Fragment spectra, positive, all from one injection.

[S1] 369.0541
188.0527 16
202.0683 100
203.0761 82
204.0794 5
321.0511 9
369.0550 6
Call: Likely formula C19H16N2S3 ([M+H]+, ion C19H17N2S3+). Class: Benzothiazoles. (p = 0.77). It comes off at 41.4 min.
Peak assignments: 369.0550: C19H17N2S3+ (precursor) | 321.0511: C18H13N2S2+ loss of CH4S | 202.0683: C12H12NS+ loss of C7H5NS2 | 188.0527: C11H10NS+ loss of C8H7NS2

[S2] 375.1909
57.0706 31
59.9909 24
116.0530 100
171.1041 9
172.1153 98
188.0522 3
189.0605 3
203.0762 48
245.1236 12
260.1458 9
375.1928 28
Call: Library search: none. Ranked ion formulas (unconfirmed): C24H27N2S+ (96% of fragment height). Precursor loses C8H13NO5 to 172.1153. By mass alone: 57.0706 C4H9+. It comes off at 41.4 min.

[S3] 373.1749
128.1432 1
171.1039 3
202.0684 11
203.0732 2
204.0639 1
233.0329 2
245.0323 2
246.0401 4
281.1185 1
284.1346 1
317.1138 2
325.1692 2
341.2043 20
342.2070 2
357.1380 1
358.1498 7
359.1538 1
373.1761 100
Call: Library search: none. No confident formula. Precursor loses C4H8 to 317.1138. By mass alone: 128.1432 C8H18N+. It comes off at 41.4 min.

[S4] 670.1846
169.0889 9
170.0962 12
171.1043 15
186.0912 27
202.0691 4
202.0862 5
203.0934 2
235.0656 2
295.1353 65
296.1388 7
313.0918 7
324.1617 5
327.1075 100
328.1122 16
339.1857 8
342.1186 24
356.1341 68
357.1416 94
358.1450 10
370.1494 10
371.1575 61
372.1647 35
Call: Ion formula probably C36H36N3O4S3+. (p = 0.54). It comes off at 41.4 min.
Peak assignments: 202.0862: C12H12NO2+ | 186.0912: C12H12NO+ | 170.0962: C12H12N+

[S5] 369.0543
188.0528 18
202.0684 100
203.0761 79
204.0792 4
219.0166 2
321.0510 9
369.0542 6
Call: Likely formula C19H16N2S3 ([M+H]+, ion C19H17N2S3+). Class: Benzothiazoles. (p = 0.77). It comes off at 41.4 min.
Peak assignments: 369.0542: C19H17N2S3+ (precursor) | 321.0510: C18H13N2S2+ loss of CH4S | 202.0684: C12H12NS+ loss of C7H5NS2 | 188.0528: C11H10NS+ loss of C8H7NS2

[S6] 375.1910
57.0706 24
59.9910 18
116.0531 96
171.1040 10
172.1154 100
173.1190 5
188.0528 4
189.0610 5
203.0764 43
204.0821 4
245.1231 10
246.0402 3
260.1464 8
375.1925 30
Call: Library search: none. Ranked ion formulas (unconfirmed): C24H27N2S+ (98% of fragment height). Precursor loses C8H13NO5 to 172.1154. By mass alone: 57.0706 C4H9+. It comes off at 41.4 min.

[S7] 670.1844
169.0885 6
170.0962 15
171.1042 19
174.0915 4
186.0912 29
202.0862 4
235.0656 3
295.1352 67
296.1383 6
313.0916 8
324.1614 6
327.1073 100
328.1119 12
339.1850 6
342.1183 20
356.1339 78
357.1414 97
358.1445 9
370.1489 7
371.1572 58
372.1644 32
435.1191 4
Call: Ion formula probably C36H36N3O4S3+. (p = 0.54). It comes off at 41.4 min.
Peak assignments: 202.0862: C12H12NO2+ | 186.0912: C12H12NO+ | 174.0915: C11H12NO+ | 170.0962: C12H12N+ | 169.0885: C9H13O3+

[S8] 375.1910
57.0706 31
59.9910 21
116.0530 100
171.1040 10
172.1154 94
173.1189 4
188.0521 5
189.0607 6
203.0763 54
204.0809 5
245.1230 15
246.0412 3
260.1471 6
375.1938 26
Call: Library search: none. No confident formula. Precursor loses C8H13NO5 to 172.1154. By mass alone: 57.0706 C4H9+. It comes off at 41.4 min.

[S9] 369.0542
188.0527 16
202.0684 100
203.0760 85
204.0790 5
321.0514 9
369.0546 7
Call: Likely formula C19H16N2S3 ([M+H]+, ion C19H17N2S3+). Class: Benzothiazoles. (p = 0.77). It comes off at 41.4 min.
Peak assignments: 369.0546: C19H17N2S3+ (precursor) | 321.0514: C18H13N2S2+ loss of CH4S | 202.0684: C12H12NS+ loss of C7H5NS2 | 188.0527: C11H10NS+ loss of C8H7NS2

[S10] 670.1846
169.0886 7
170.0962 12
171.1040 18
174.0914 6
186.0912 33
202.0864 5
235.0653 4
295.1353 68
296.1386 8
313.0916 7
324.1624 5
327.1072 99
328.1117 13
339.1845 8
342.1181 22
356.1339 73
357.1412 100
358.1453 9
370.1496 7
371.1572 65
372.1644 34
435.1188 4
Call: Ion formula probably C36H36N3O4S3+. (p = 0.54). It comes off at 41.4 min.
Peak assignments: 202.0864: C12H12NO2+ | 186.0912: C12H12NO+ | 174.0914: C11H12NO+ | 170.0962: C12H12N+

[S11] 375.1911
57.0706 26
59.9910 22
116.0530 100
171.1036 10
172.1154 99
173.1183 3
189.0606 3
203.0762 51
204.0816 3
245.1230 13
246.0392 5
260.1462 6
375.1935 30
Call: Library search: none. No confident formula. Precursor loses C8H13NO5 to 172.1154. By mass alone: 57.0706 C4H9+. It comes off at 41.4 min.

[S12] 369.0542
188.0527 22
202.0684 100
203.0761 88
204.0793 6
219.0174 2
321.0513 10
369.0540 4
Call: Likely formula C19H16N2S3 ([M+H]+, ion C19H17N2S3+). Class: Benzothiazoles. (p = 0.77). It comes off at 41.4 min.
Peak assignments: 369.0540: C19H17N2S3+ (precursor) | 321.0513: C18H13N2S2+ loss of CH4S | 202.0684: C12H12NS+ loss of C7H5NS2 | 188.0527: C11H10NS+ loss of C8H7NS2

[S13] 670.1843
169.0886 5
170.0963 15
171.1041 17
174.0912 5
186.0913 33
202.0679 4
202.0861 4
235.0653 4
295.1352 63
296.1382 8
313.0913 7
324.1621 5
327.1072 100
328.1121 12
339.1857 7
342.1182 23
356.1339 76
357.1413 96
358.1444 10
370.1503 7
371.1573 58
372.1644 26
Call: Ion formula probably C36H36N3O4S3+. (p = 0.54). It comes off at 41.4 min.
Peak assignments: 202.0861: C12H12NO2+ | 186.0913: C12H12NO+ | 174.0912: C11H12NO+ | 170.0963: C12H12N+

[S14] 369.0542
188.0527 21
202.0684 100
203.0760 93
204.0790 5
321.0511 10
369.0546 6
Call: Likely formula C19H16N2S3 ([M+H]+, ion C19H17N2S3+). Class: Benzothiazoles. (p = 0.77). It comes off at 41.4 min.
Peak assignments: 369.0546: C19H17N2S3+ (precursor) | 321.0511: C18H13N2S2+ loss of CH4S | 202.0684: C12H12NS+ loss of C7H5NS2 | 188.0527: C11H10NS+ loss of C8H7NS2

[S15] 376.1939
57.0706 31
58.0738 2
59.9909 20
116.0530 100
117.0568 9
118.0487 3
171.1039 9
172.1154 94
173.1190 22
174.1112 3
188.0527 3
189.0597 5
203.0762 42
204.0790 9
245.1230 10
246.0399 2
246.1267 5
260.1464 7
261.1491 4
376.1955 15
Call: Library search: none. Ranked ion formulas (unconfirmed): C21H30NO3S+ (92% of fragment height). Top candidate: [M+H]+ of C21H29NO3S. If C21H30NO3S+: peaks explained: 245.1230 C12H21O3S+, 203.0762 C9H15O3S+, 189.0597 C8H13O3S+, 172.1154 C9H18NS+, 116.0530 C5H10NS+, 59.9909 CH2NS+, 57.0706 C4H9+. It comes off at 41.4 min.

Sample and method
Source given for the study: environmental samples
Sample metadata: method: carbonyl derivatization
Title: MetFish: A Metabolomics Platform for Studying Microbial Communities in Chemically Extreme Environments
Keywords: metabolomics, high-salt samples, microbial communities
